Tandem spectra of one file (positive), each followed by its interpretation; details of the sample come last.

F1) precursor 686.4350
intense [> 40 %]	327.288 [C20H39O3+]; 345.300 [C20H41O4+]
moderate [10–40 %]	328.291; 346.303; 397.295; 415.304 [C23H43O6+]
faint [≤ 10 %]	95.081; 109.028; 109.100 [C8H13+]; 123.115; 127.038 [C6H7O3+]; 325.113 [C12H21O10+]; 347.306; 416.309
Result: Tentative composition C32H64NO14+. Retention time: 1385 s.

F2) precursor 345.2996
intense [> 40 %]	327.288 [C20H39O3+ loss of H2O]
moderate [10–40 %]	95.082; 109.097; 291.238; 296.242; 328.297
faint [≤ 10 %]	83.080; 111.120; 123.116 [C9H15+]; 257.079; 271.267; 284.103; 305.007; 328.098
Result: A weak lead: MG 17:0, C20H40O4, [M+H]+. Confidence 0.64. Retention time: 1386 s.

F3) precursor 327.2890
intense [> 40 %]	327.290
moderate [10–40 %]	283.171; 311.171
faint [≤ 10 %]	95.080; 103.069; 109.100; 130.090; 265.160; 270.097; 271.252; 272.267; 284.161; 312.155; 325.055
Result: Tentative composition C20H39O3+. Another ion of the same compound would help confirm this. Retention time: 1389 s.

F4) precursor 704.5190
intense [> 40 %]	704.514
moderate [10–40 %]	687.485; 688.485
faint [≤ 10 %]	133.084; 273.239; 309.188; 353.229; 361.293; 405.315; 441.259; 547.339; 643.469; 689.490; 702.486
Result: Neutral losses: NH3 to 687.485. Formula candidates: C38H75NO8P+ (score 0.17, explains 94%). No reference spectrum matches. Retention time: 1389 s.

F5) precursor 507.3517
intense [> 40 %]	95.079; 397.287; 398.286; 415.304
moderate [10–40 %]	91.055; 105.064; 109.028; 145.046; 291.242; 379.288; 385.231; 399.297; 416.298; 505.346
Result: By mass alone: 105.064 C3H9N2O2+. Formula: undetermined. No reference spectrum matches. Retention time: 1390 s.

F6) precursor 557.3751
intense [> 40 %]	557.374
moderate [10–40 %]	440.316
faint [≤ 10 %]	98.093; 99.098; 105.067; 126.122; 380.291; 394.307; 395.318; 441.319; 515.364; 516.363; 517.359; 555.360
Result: Neutral losses: C2H2O to 515.364, C6H10O5 to 395.318. Formula: undetermined. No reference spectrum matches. Retention time: 1408 s.

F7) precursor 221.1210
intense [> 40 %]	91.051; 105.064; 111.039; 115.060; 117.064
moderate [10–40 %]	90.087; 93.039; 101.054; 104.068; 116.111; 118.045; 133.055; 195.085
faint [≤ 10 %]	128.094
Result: By mass alone: 105.064 C3H9N2O2+, 104.068 C4H10NO2+. Formula: undetermined. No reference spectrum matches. Retention time: 1410 s.

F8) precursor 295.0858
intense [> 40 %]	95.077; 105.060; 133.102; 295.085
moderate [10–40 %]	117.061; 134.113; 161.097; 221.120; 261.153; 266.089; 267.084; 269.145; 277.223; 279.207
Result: Tentative composition C20H11N2O+. Another ion of the same compound would help confirm this. Much of the strong signal is not assigned to this ion. Retention time: 1416 s.

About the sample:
Source: Bacteria (unidentified marine isolate)
MS platform: micrOTOF-Q II
Study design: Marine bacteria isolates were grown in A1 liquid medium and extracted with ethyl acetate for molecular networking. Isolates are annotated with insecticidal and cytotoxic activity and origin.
Method: C18 reverse phase, ESI positive, micrOTOF-Q II
Extract: ethyl acetate
Medium: A1 liquid medium
Insecticidal activity class: C
Material: bacterial culture extract
Data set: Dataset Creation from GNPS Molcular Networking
Keywords: Marine, Bacteria
Accession: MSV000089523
